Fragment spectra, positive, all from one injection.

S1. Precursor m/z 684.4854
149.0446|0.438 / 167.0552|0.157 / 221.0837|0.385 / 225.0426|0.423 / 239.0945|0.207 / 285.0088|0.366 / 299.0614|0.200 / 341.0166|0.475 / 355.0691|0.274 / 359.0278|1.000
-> Likely siloxane background ion. tR 1122 s.

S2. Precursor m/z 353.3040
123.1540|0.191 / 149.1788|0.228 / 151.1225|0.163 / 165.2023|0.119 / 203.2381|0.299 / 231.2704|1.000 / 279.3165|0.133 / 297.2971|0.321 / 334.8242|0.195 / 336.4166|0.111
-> Best ion formula, uncertain: C22H41O3+. A better scan would help confirm this. Much of the strong signal is not assigned to this ion. tR 1169 s.

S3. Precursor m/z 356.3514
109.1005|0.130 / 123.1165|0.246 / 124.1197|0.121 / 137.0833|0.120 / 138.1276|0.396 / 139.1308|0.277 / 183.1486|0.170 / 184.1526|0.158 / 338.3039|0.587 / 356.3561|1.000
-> Low-mass fragments fit 138.1276 C9H16N+, 123.1165 C9H15+, 109.1005 C8H13+. tR 1166 s.

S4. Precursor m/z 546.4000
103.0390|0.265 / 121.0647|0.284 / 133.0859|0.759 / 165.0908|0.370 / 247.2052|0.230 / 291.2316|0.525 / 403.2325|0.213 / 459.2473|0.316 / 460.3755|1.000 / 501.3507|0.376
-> Likely formula C29H52O8 ([M+NH4]+, ion C29H56NO8+). tR 1065 s.
Structure candidates for C29H52O8 [M+NH4]+, most likely first: 0.19 CCCCCCCCCc1ccc(OCCOCCOCCOCCOCCOCCOCCO)cc1; 0.07 CCCCCCC(C)(C)c1ccc(OCCOCCOCCOCCOCCOCCOCCO)cc1; 0.74 not listed
Fragment ions: 103.0390 C4H7O3+; 121.0647 C8H9O+; 165.0908 C10H13O2+; 247.2052 C17H27O+; 291.2316 C19H31O2+; 403.2325 C20H35O8+

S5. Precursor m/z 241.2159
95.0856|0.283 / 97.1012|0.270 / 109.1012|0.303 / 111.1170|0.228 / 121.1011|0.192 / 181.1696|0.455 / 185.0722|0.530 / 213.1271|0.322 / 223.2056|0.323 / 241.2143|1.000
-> Likely formula C15H28O2 ([M+H]+, ion C15H29O2+). tR 1079 s.
Fragment ions: 95.0856 C7H11+; 97.1012 C7H13+; 109.1012 C8H13+; 111.1170 C8H15+; 121.1011 C9H13+; 223.2056 C15H27O+ loss of H2O; 241.2143 C15H29O2+ precursor

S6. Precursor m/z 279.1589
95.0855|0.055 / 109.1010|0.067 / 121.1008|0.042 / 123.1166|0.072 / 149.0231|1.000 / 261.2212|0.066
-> Likely formula C16H22O4 ([M+H]+, ion C16H23O4+). tR 1093 s.
Structure candidates for C16H22O4 [M+H]+, most likely first: 0.30 Dibutyl phthalate, CCCCOC(=O)c1ccccc1C(=O)OCCCC; 0.07 Diisobutyl phthalate, CC(C)COC(=O)c1ccccc1C(=O)OCC(C)C; 0.05 MEHP, CCCCC(CC)COC(=O)c1ccccc1C(=O)O; 0.58 not listed
Fragment ions: 95.0855 C7H11+; 109.1010 C8H13+; 121.1008 C9H13+; 123.1166 C9H15+; 149.0231 C8H5O3+

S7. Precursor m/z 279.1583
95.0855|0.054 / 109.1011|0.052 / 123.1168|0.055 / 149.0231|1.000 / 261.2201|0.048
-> Likely formula C16H22O4 ([M+H]+, ion C16H23O4+). Class: Benzene and substituted derivatives. tR 1156 s.
Structure candidates for C16H22O4 [M+H]+, most likely first: 0.30 Dibutyl phthalate, CCCCOC(=O)c1ccccc1C(=O)OCCCC; 0.07 Diisobutyl phthalate, CC(C)COC(=O)c1ccccc1C(=O)OCC(C)C; 0.05 MEHP, CCCCC(CC)COC(=O)c1ccccc1C(=O)O; 0.58 not listed
Fragment ions: 95.0855 C7H11+; 109.1011 C8H13+; 123.1168 C9H15+; 149.0231 C8H5O3+

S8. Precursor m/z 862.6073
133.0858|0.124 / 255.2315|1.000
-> Likely CCCCCCCCCCCCCC(=O)OCCOCCOCCOCCOCCOCCOCCOCCOCCOCCOCCOCCOCCOCCO or a close isomer (C42H84O16, [M+NH4]+). tR 1151 s.
Structure candidates for C42H84O16 [M+NH4]+, most likely first: 0.76 CCCCCCCCCCCCCC(=O)OCCOCCOCCOCCOCCOCCOCCOCCOCCOCCOCCOCCOCCOCCO; 0.24 not listed
Fragment ions: 133.0858 C6H13O3+; 255.2315 C16H31O2+

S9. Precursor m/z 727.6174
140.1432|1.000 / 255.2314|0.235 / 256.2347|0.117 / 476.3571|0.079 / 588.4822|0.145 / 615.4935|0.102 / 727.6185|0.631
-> Tentative formulas, best first: C42H83N2O7+, score 0.12. Low-mass fragments fit 140.1432 C9H18N+. tR 1171 s.

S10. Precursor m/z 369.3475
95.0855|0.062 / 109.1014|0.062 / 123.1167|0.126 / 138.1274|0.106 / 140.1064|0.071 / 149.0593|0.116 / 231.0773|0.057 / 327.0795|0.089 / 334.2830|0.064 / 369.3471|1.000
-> Low-mass fragments fit 138.1274 C9H16N+, 123.1167 C9H15+, 109.1014 C8H13+, 95.0855 C7H11+. tR 1166 s.

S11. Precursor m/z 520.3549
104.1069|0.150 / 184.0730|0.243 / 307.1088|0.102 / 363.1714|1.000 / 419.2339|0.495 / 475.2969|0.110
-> Best ion formula, uncertain: C30H51NO4P+. tR 1119 s.
Fragment ions: 184.0730 C5H15NO4P+; 307.1088 C16H20O4P+; 363.1714 C20H28O4P+; 419.2339 C24H36O4P+; 475.2969 C28H44O4P+ loss of C2H7N

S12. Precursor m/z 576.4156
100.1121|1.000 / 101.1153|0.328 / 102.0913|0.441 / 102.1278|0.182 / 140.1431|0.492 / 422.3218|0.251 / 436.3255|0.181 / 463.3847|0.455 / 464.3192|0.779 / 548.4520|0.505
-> Low-mass fragments fit 140.1431 C9H18N+, 102.1278 C6H16N+, 100.1121 C6H14N+. tR 1142 s.

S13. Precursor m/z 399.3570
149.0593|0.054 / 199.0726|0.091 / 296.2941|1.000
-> Likely pendecamaine, CCCCCCCCCCCCCCCC(=O)NCCC[N+](C)(C)CC(=O)[O-] or a close isomer (C23H46N2O3, [M+H]+). Class: Carboxylic acids and derivatives. tR 1158 s.
Structure candidates for C23H46N2O3 [M+H]+, most likely first: 0.81 pendecamaine, CCCCCCCCCCCCCCCC(=O)NCCC[N+](C)(C)CC(=O)[O-]; 0.19 not listed
Fragment ions: 149.0593 C9H9O2+; 296.2941 C19H38NO+

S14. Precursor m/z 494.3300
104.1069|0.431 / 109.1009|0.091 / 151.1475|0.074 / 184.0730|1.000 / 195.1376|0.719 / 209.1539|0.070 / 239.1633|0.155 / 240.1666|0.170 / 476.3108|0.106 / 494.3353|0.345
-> Low-mass fragments fit 151.1475 C11H19+, 109.1009 C8H13+, 104.1069 C5H14NO+. tR 1130 s.

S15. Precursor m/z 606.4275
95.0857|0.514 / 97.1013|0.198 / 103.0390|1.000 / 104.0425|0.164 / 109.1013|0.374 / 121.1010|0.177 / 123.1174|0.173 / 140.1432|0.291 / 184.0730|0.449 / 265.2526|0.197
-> Low-mass fragments fit 140.1432 C9H18N+, 123.1174 C9H15+, 121.1010 C9H13+, 109.1013 C8H13+, 103.0390 C4H7O3+, 97.1013 C7H13+, 95.0857 C7H11+. tR 1147 s.

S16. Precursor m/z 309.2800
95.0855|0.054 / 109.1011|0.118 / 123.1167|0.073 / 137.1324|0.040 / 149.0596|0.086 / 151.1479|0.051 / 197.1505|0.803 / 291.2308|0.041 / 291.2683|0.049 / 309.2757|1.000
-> Low-mass fragments fit 151.1479 C11H19+, 123.1167 C9H15+, 109.1011 C8H13+, 95.0855 C7H11+. tR 1074 s.

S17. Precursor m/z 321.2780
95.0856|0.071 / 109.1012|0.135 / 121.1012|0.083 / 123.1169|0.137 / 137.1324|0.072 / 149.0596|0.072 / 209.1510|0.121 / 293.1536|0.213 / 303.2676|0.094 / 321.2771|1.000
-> Best ion formula, uncertain: C21H37O2+. tR 1172 s.
Fragment ions: 95.0856 C7H11+; 109.1012 C8H13+; 121.1012 C9H13+; 123.1169 C9H15+; 137.1324 C10H17+; 303.2676 C21H35O+ loss of H2O; 321.2771 C21H37O2+ precursor

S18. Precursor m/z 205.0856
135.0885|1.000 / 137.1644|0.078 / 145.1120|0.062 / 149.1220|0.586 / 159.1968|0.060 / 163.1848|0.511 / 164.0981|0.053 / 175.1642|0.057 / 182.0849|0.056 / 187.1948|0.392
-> Best ion formula, uncertain: C12H13O3+. A better scan would help confirm this. Much of the strong signal is not assigned to this ion. tR 1127 s.

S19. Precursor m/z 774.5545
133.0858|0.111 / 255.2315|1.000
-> Tentatively CCCCCCCCCCCCCC(=O)OCCOCCOCCOCCOCCOCCOCCOCCOCCOCCOCCOCCO or a related isomer (C38H76O14, [M+NH4]+). tR 1178 s.
Structure candidates for C38H76O14 [M+NH4]+, most likely first: 0.51 CCCCCCCCCCCCCC(=O)OCCOCCOCCOCCOCCOCCOCCOCCOCCOCCOCCOCCO; 0.49 not listed
Fragment ions: 133.0858 C6H13O3+; 255.2315 C16H31O2+

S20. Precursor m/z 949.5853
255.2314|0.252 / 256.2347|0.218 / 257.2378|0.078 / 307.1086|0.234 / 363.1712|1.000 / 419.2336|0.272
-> Best ion formula, uncertain: C56H87O8P2+. tR 1123 s.
Structure candidates for C28H43O4P [2M+H]+, most likely first: 0.30 bis(2,4-ditert-butylphenyl) hydrogen phosphate, CC(C)(C)c1ccc(OP(=O)(O)Oc2ccc(C(C)(C)C)cc2C(C)(C)C)c(C(C)(C)C)c1; 0.08 bis(2,6-ditert-butylphenyl) hydrogen phosphate, CC(C)(C)c1cccc(C(C)(C)C)c1OP(=O)(O)Oc1c(C(C)(C)C)cccc1C(C)(C)C; 0.04 bis(2,3-ditert-butylphenyl) hydrogen phosphate, CC(C)(C)c1cccc(OP(=O)(O)Oc2cccc(C(C)(C)C)c2C(C)(C)C)c1C(C)(C)C; 0.58 not listed
Fragment ions: 255.2314 C16H31O2+

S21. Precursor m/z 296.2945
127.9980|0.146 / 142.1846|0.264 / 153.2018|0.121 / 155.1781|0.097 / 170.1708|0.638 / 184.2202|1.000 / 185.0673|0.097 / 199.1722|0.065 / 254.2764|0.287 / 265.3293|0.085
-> Best ion formula, uncertain: C19H38NO+. tR 1092 s.

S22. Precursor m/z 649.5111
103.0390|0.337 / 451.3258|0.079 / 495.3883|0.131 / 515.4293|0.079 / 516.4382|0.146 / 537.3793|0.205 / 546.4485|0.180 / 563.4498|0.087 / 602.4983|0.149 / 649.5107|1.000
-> Low-mass fragments fit 103.0390 C4H7O3+. tR 1113 s.

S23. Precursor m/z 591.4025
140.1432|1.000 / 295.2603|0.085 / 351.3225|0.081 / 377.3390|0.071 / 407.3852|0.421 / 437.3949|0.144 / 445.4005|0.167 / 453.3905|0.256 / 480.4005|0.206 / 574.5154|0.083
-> Low-mass fragments fit 140.1432 C9H18N+. tR 1107 s.

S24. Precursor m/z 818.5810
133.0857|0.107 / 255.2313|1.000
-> Likely CCCCCCCCCCCCCC(=O)OCCOCCOCCOCCOCCOCCOCCOCCOCCOCCOCCOCCOCCO or a close isomer (C40H80O15, [M+NH4]+). tR 1160 s.
Structure candidates for C40H80O15 [M+NH4]+, most likely first: 0.77 CCCCCCCCCCCCCC(=O)OCCOCCOCCOCCOCCOCCOCCOCCOCCOCCOCCOCCOCCO; 0.23 not listed
Fragment ions: 133.0857 C6H13O3+; 255.2313 C16H31O2+

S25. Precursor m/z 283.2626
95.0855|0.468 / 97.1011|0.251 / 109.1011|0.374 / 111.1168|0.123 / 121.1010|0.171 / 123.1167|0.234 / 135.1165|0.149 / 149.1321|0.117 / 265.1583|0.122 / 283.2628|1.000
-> Likely formula C18H34O2 ([M+H]+, ion C18H35O2+). tR 1167 s.
Fragment ions: 95.0855 C7H11+; 97.1011 C7H13+; 109.1011 C8H13+; 111.1168 C8H15+; 121.1010 C9H13+; 123.1167 C9H15+; 135.1165 C10H15+; 149.1321 C11H17+; 283.2628 C18H35O2+ precursor

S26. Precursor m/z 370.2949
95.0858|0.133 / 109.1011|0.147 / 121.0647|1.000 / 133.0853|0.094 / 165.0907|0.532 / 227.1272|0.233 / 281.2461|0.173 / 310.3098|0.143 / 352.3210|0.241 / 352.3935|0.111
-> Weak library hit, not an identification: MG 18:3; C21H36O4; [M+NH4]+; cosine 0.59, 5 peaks. Tentative formulas, best first: C21H40NO4+, score 0.74. Under C21H40NO4+: peaks explained: 281.2461 C18H33O2+, 227.1272 C12H19O4+, 165.0907 C10H13O2+, 121.0647 C8H9O+, 109.1011 C8H13+, 95.0858 C7H11+. tR 1117 s.

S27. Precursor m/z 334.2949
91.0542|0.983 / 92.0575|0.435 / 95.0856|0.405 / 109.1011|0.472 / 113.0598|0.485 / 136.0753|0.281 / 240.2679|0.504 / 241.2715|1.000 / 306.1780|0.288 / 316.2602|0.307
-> Best ion formula, uncertain: C18H40NO4+. The call may need more than this one scan. tR 1138 s.
Fragment ions: 91.0542 C7H7+; 95.0856 C7H11+; 109.1011 C8H13+; 113.0598 C6H9O2+; 240.2679 C16H34N+ loss of C2H6O4

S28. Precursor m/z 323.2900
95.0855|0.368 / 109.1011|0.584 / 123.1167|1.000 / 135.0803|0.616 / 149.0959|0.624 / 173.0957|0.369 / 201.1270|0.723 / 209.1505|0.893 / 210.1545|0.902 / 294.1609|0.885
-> Low-mass fragments fit 123.1167 C9H15+, 109.1011 C8H13+, 95.0855 C7H11+. tR 1075 s.

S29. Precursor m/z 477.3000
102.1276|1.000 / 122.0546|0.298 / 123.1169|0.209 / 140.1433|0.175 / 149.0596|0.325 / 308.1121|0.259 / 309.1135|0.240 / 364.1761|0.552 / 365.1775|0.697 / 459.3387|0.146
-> Low-mass fragments fit 140.1433 C9H18N+, 123.1169 C9H15+, 102.1276 C6H16N+. tR 1118 s.

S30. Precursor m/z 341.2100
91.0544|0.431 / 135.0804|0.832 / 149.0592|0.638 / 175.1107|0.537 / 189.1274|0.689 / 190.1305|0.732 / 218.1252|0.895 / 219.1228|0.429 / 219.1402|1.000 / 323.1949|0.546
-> Low-mass fragments fit 91.0544 C7H7+. tR 1068 s.

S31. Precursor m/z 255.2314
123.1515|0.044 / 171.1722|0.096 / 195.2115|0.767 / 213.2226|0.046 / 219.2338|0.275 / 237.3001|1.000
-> Best ion formula, uncertain: C16H31O2+. A better scan would help confirm this. tR 1148 s.

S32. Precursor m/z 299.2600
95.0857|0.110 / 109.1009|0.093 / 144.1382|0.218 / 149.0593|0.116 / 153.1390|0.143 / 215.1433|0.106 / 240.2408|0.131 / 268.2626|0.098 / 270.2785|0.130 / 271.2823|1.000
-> Low-mass fragments fit 95.0857 C7H11+. tR 1085 s.

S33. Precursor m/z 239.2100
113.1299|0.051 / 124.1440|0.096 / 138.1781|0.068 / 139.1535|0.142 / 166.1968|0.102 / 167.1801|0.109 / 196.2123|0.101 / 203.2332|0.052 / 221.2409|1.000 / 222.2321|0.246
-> Composition C14H27N2O+; not identified further. A better scan would help confirm this. Much of the strong signal is not assigned to this ion. tR 1072 s.

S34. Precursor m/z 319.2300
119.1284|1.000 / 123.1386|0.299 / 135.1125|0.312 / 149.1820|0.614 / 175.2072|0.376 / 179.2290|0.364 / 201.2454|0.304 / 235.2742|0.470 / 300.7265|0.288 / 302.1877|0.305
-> Low-mass fragments fit 135.1125 C5H15N2O2+, 119.1284 C4H15N4+. tR 1076 s.

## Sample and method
Organism: Homo sapiens
Acquired on: LTQ Orbitrap Velos
Time: 36 h
Method: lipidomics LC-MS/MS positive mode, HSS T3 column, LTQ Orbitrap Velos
Material: primary human airway epithelial cells
Treatment: icMERS-CoV infection
Title: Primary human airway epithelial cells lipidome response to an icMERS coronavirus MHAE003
